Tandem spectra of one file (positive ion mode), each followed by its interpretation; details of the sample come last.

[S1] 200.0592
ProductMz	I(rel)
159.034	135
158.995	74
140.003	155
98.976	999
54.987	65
Reads as calcium adduct ion (CaC7H14NO3+). RT 729 s.

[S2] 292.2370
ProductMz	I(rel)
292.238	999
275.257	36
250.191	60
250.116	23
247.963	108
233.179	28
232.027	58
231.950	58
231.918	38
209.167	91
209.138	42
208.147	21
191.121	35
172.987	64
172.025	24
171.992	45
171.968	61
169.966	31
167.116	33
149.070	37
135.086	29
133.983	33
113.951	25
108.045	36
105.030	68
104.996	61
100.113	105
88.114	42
Mass differences fit C3H6 to 250.191. By mass alone: 100.113 C6H14N+. No formula scored well. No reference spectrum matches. RT 993 s.

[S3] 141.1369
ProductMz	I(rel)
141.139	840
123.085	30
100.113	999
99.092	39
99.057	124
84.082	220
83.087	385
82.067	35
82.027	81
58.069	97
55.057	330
No formula scored well. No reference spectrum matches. RT 1017 s.

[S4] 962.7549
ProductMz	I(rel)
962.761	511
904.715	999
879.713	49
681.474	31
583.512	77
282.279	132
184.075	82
Ion formula probably C57H105NO8P+. A better scan would help confirm this. RT 496 s.
Peak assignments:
  962.761: C57H105NO8P+ precursor
  904.715: C54H99NO7P+ (loss of C3H6O)
  583.512: C39H67O3+
  282.279: C18H36NO+
Candidates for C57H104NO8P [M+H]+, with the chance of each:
  CCC=CCC=CCC=CCC=CCC=CCCCCCCCCCCCCCCCCCCCC(=O)OCC(O)COP(=O)(O)OCCNC(=O)CCCCCCCCCCCCCCC (0.06)
  CCC=CCC=CCC=CCC=CCCCCC(=O)OC(COCCCCCCCCCCCCC=CCCCC)COP(=O)(O)OCCNC(=O)CCCCCCCCCCCCCCC (0.04)
  CCC=CCC=CCC=CCC=CCC=CCCCC(=O)OC(COCCCCCCCCCCCCCCCC)COP(=O)(O)OCCNC(=O)CCCCCCCCCCCCCCC (0.04)
  CCC=CCC=CCC=CCC=CCC=CCCCCCC(=O)OC(COCCCCCCCCCCCCCC)COP(=O)(O)OCCNC(=O)CCCCCCCCCCCCCCC (0.03)
  none of these (0.83)

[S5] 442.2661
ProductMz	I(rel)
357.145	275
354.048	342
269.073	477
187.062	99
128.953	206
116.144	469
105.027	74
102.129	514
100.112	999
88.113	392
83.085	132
By mass alone: 116.144 C7H18N+, 102.129 C6H16N+, 100.112 C6H14N+, 88.113 C5H14N+, 83.085 C6H11+. No formula scored well. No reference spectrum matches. RT 967 s.

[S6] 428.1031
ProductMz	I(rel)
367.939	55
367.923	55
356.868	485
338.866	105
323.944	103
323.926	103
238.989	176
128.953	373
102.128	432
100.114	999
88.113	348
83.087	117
By mass alone: 102.128 C6H16N+, 88.113 C5H14N+, 83.087 C6H11+. No formula scored well. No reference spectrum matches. RT 777 s.

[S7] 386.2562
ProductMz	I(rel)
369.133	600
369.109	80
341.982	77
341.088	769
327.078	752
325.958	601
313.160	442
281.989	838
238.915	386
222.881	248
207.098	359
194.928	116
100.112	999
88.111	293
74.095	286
By mass alone: 100.112 C6H14N+, 88.111 C5H14N+, 74.095 C4H12N+. No formula scored well. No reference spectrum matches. RT 1128 s.

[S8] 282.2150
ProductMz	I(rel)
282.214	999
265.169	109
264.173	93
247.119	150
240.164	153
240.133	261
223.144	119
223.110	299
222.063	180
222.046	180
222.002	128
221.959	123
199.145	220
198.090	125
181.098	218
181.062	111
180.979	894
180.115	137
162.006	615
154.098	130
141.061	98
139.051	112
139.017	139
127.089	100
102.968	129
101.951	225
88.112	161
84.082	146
By mass alone: 88.112 C5H14N+. No formula scored well. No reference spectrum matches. RT 735 s.

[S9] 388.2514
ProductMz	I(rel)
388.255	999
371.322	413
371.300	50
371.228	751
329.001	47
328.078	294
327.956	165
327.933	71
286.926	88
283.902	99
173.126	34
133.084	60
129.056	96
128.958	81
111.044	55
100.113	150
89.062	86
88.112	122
By mass alone: 100.113 C6H14N+, 88.112 C5H14N+. No formula scored well. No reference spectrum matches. RT 905 s.

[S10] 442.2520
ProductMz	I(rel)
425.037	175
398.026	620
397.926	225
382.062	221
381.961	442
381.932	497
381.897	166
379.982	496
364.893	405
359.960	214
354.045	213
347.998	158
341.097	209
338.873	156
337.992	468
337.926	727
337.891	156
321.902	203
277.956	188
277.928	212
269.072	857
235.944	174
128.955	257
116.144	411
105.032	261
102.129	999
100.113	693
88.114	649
By mass alone: 116.144 C7H18N+, 100.113 C6H14N+. No formula scored well. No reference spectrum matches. RT 737 s.

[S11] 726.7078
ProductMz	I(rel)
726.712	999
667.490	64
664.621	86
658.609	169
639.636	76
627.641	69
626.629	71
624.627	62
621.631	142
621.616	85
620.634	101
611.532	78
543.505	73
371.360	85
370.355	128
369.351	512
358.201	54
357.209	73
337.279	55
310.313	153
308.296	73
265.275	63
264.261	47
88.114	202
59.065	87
Ion formula probably C49H92NO2+. RT 519 s.
Peak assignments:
  726.712: C49H92NO2+ precursor
  639.636: C44H81NO+•
  627.641: C44H83O+ (loss of C5H9NO)
  621.631: C45H81+ (loss of C4H11NO2)
  621.616: C44H79N+•
  620.634: C41H82NO2+ (loss of C8H10)
  543.505: C36H65NO2+•
  369.351: C27H45+
  310.313: C20H40NO+
  308.296: C20H38NO+

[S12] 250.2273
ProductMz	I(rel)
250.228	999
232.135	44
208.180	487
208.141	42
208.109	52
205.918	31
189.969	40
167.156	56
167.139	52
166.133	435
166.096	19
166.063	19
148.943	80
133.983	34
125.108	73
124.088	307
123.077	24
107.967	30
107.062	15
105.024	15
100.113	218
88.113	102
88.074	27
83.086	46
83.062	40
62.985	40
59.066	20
Ion formula probably C15H28N3+. A better scan would help confirm this. RT 1031 s.
Peak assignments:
  250.228: C15H28N3+ precursor
  208.180: C12H22N3+ (loss of C3H6)
  166.133: C9H16N3+ (loss of C6H12)
  125.108: C7H13N2+ (loss of C8H15N)
  124.088: C6H10N3+ (loss of C9H18)
  100.113: C6H14N+ (loss of C9H14N2)
  83.086: C6H11+ (loss of C9H17N3)

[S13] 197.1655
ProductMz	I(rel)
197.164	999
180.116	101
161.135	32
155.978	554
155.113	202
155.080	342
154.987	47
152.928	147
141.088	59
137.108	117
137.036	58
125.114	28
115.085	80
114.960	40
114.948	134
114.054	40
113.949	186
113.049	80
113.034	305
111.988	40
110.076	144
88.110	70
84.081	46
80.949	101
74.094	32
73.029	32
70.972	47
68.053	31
By mass alone: 137.108 C8H13N2+, 115.085 C5H11N2O+, 84.081 C5H10N+. No formula scored well. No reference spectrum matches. RT 726 s.

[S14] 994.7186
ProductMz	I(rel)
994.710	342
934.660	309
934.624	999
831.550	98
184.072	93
Ion formula C54H101NNaO13+; adduct and structure open. This ion alone may not settle the call. RT 458 s.

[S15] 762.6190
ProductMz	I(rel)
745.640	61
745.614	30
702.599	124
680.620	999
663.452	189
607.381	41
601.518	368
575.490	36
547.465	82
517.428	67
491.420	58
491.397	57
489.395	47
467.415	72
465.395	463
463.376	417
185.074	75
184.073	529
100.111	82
Mass differences fit C2H4O2 to 702.599. By mass alone: 100.111 C6H14N+. No formula scored well. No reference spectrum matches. RT 555 s.

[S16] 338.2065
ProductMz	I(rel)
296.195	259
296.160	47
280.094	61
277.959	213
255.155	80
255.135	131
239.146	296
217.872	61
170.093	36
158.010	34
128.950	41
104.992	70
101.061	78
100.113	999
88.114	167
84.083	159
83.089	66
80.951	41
Mass differences fit C2H2O to 296.195. By mass alone: 100.113 C6H14N+. No formula scored well. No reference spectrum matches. RT 835 s.

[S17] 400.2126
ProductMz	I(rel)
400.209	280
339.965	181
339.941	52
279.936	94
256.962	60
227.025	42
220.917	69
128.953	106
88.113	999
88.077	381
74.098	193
By mass alone: 88.113 C5H14N+, 88.077 C4H10NO+. Ranked ion formulas (unconfirmed): C23H30NO5+, score 0.21. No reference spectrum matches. RT 881 s.

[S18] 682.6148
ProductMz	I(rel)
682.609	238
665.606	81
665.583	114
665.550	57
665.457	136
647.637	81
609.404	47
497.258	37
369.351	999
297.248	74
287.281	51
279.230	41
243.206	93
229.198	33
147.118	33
Ion formula probably C45H80NO3+. This ion alone may not settle the call. RT 577 s.
Peak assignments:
  682.609: C45H80NO3+ precursor
  665.583: C45H77O3+ (loss of NH3)
  369.351: C27H45+
  279.230: C18H31O2+

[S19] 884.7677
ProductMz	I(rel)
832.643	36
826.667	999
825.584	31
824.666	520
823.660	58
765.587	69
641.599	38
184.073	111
Ion formula probably C56H102NO6+. Much of the strong signal is not assigned to this ion. RT 475 s.

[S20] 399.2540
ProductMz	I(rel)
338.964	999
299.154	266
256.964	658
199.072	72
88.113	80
Ion formula probably C18H40O7P+. Much of the strong signal is not assigned to this ion. RT 533 s.

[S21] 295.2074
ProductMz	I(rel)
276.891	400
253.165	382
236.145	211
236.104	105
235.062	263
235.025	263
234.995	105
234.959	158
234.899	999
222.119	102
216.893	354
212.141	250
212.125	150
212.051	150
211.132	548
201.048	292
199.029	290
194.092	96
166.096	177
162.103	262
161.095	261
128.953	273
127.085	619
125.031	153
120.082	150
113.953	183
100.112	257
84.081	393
By mass alone: 100.112 C6H14N+, 84.081 C5H10N+. No formula scored well. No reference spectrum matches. RT 930 s.

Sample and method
Organism or sample type: Homo sapiens
Study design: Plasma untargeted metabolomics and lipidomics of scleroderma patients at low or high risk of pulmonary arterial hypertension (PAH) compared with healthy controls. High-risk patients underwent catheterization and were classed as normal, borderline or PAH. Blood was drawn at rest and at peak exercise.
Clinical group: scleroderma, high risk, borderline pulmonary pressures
Treatment: rest
Material: plasma
Method: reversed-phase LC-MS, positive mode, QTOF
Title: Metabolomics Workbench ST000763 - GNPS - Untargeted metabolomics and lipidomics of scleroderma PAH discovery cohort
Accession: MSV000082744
